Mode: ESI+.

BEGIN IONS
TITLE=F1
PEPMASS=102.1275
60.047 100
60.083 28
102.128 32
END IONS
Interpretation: Tentative composition C6H16N+. Some main peaks are unassigned, so the spectrum may be mixed. RT = 173 s

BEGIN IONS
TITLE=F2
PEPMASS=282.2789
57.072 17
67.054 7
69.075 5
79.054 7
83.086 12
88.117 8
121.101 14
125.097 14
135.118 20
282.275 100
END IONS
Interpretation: Small ions: 125.097 C8H13O+, 83.086 C6H11+, 67.054 C5H7+. RT = 174 s

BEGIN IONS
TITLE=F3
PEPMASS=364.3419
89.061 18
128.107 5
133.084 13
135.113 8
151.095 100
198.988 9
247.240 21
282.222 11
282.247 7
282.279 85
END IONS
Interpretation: Tentative composition C20H46NO4+. Class: Organooxygen compounds. (p = 0.73). RT = 174 s.
Fragment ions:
- 151.095: C6H15O4+
- 247.240: C18H31+
- 282.279: C18H36NO+ loss of C2H10O3

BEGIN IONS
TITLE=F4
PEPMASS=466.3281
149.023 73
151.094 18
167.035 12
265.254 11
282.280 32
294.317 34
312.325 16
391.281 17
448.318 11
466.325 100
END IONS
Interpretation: C23H49NO6P+; most likely C23H48NO6P as [M+H]+. No structure assigned. (p = 0.85). RT = 174 s.
Fragment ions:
- 149.023: C8H5O3+
- 265.254: C18H33O+
- 282.280: C18H36NO+
- 294.317: C20H40N+
- 312.325: C20H42NO+
- 448.318: C23H47NO5P+ loss of H2O
- 466.325: precursor

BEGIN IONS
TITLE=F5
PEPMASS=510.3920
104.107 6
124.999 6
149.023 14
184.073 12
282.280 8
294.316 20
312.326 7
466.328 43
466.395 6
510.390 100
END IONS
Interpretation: C26H57NO6P+; most likely C26H56NO6P as [M+H]+. No structure assigned. Class: Glycerophospholipids. (p = 0.74). RT = 174 s.
Fragment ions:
- 104.107: C5H14NO+
- 124.999: C2H6O4P+
- 184.073: C5H15NO4P+
- 282.280: C18H36NO+
- 294.316: C20H40N+
- 312.326: C20H42NO+
- 466.328: C23H49NO6P+ loss of C3H8
- 510.390: precursor

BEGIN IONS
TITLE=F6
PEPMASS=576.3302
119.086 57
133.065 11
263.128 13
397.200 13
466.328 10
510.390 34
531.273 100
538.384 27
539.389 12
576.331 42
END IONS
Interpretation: Losses from the precursor: C2H7N to 531.273. Small ions: 119.086 C9H11+. RT = 175 s

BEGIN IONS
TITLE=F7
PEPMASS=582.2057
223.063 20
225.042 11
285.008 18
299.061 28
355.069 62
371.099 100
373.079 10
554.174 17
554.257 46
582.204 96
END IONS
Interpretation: Likely siloxane background ion. (p = 0.95). RT = 180 s

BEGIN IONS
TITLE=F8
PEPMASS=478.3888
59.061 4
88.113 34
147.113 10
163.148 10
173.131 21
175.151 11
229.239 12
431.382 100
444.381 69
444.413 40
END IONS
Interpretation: Tentative composition C29H52NO4+. This scan alone may not settle the call. Some main peaks are unassigned, so the spectrum may be mixed. RT = 181 s

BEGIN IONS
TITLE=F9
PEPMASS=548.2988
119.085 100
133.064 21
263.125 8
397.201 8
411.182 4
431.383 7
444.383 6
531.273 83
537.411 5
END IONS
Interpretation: C33H42NO6+; most likely C33H38O6 as [M+NH4]+. No structure assigned. (p = 0.88). RT = 182 s.
Fragment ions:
- 119.085: C9H11+
- 133.064: C9H9O+
- 397.201: C24H29O5+
- 411.182: C24H27O6+
- 531.273: C33H39O6+ loss of NH3

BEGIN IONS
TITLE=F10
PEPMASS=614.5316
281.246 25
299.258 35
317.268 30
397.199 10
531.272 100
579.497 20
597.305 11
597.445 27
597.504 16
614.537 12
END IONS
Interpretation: Tentative composition C36H72NO6+. Some main peaks are unassigned, so the spectrum may be mixed. RT = 182 s

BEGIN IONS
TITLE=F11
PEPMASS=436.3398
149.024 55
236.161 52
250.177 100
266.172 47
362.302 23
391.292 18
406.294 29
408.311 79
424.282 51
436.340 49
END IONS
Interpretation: Tentative composition C26H46NO4+. Some main peaks are unassigned, so the spectrum may be mixed. RT = 184 s

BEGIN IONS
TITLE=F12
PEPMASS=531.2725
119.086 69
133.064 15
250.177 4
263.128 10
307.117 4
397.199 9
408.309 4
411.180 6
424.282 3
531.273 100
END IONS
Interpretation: Tentative composition C33H39O6+. This ion alone may not settle the call. (p = 0.85). RT = 185 s.
Fragment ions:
- 119.086: C9H11+
- 133.064: C9H9O+
- 263.128: C15H19O4+
- 307.117: C16H19O6+
- 397.199: C24H29O5+
- 411.180: C24H27O6+
- 531.273: precursor

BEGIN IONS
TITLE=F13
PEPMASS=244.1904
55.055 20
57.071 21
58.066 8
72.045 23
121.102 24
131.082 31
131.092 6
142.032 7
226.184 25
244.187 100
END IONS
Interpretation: Small ions: 72.045 C3H6NO+, 58.066 C3H8N+, 55.055 C4H7+. RT = 186 s

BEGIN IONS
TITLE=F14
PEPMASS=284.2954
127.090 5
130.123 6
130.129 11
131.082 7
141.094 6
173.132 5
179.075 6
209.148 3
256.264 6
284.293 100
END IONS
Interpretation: Losses from the precursor: C2H4 to 256.264. RT = 186 s

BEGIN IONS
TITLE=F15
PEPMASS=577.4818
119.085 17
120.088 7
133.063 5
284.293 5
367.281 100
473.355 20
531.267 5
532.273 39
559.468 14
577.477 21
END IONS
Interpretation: Tentative composition C36H65O5+. This ion alone may not settle the call. Some main peaks are unassigned, so the spectrum may be mixed. RT = 188 s

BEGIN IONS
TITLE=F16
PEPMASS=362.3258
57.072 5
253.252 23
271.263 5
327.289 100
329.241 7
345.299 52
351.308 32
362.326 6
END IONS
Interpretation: Likely the lipid MG 17:0 (C20H40O4, [M+NH4]+). (p = 0.82). RT = 189 s.
Fragment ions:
- 253.252: C17H33O+
- 271.263: C17H35O2+ loss of C3H9NO2
- 327.289: C20H39O3+ loss of H2O + NH3
- 345.299: C20H41O4+ loss of NH3
- 362.326: precursor

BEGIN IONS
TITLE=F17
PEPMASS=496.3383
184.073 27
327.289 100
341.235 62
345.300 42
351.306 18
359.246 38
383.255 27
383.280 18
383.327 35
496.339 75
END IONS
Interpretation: Candidate ion formulas, none certain: C31H46NO4+ (score 0.86, explains 91%). If right, neutral C31H45NO4, [M+H]+. Under C31H46NO4+: peaks explained: 383.327 C27H43O+, 383.255 C25H35O3+, 351.306 C26H39+, 327.289 C20H39O3+. RT = 190 s

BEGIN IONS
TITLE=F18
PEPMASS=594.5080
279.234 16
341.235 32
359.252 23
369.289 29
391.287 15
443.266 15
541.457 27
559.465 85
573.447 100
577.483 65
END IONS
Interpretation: Tentative composition C36H68NO5+. RT = 192 s

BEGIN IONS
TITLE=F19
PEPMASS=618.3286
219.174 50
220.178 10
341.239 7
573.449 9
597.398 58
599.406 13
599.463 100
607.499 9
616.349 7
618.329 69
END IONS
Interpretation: Tentative composition C34H49KN3O5+. This ion alone may not settle the call. RT = 193 s

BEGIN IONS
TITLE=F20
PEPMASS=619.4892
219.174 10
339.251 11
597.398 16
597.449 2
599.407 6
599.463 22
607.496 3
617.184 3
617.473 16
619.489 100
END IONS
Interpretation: Tentative composition C36H68NaO6+. This ion alone may not settle the call. RT = 193 s

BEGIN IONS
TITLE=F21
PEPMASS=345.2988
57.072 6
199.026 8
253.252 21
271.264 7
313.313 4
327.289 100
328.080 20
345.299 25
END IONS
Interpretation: A weak lead: MG 17:0, C20H40O4, [M+H]+. (p = 0.61). RT = 201 s.
Fragment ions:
- 253.252: C17H33O+ loss of C3H8O3
- 271.264: C17H35O2+ loss of C3H6O2
- 327.289: C20H39O3+ loss of H2O
- 345.299: precursor

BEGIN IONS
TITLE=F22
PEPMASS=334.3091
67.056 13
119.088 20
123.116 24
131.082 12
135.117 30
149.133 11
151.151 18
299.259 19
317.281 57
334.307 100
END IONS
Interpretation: Composition C22H40NO+; not identified further. RT = 202 s

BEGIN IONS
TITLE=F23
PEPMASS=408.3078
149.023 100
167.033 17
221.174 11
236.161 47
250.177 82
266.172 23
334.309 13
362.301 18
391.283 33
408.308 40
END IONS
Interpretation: Tentative composition C22H43NNaO4+. (p = 0.52). RT = 202 s.
Fragment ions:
- 221.174: C11H25O4+
- 236.161: C12H23NNaO2+
- 250.177: C13H25NNaO2+
- 266.172: C13H25NNaO3+
- 362.301: C21H41NNaO2+ loss of CH2O2
- 391.283: C22H40NaO4+ loss of NH3
- 408.308: precursor

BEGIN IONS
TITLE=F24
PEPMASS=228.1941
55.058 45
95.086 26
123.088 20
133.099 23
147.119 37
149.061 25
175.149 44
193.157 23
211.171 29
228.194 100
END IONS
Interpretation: Composition C13H26NO2+; not identified further. RT = 204 s

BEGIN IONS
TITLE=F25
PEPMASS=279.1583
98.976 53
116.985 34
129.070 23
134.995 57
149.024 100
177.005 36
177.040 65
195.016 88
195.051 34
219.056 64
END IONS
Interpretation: C16H23O4+; most likely C16H22O4 as [M+H]+. No structure assigned. Some main peaks are unassigned, so the spectrum may be mixed. RT = 207 s

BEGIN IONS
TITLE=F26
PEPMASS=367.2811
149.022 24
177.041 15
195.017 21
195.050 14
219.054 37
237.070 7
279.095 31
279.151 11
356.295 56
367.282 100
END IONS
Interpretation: Tentative composition C20H40NaO4+. This ion alone may not settle the call. Some main peaks are unassigned, so the spectrum may be mixed. RT = 207 s

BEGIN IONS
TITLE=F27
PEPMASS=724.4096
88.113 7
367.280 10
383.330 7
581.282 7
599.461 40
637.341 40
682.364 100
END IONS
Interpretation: Losses from the precursor: C3H6 to 682.364. Small ions: 88.113 C5H14N+. RT = 208 s

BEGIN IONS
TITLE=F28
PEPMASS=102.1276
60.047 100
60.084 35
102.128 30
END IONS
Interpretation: Tentative composition C6H16N+. Some main peaks are unassigned, so the spectrum may be mixed. RT = 209 s

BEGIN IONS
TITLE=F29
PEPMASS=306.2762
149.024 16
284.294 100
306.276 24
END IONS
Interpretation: Composition C18H37NNaO+; not identified further. This ion alone may not settle the call. Some main peaks are unassigned, so the spectrum may be mixed. RT = 210 s

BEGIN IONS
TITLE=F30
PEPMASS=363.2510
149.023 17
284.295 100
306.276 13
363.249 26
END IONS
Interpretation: Composition C20H36NaO4+; not identified further. This ion alone may not settle the call. Some main peaks are unassigned, so the spectrum may be mixed. RT = 210 s

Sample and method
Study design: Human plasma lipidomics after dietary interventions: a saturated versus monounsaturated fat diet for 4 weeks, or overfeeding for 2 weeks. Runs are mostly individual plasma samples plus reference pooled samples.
Run type: pooled QC
Data set: Metabolomics Workbench ST000668 - GNPS - Diet manipulation on the lipidome
Accession: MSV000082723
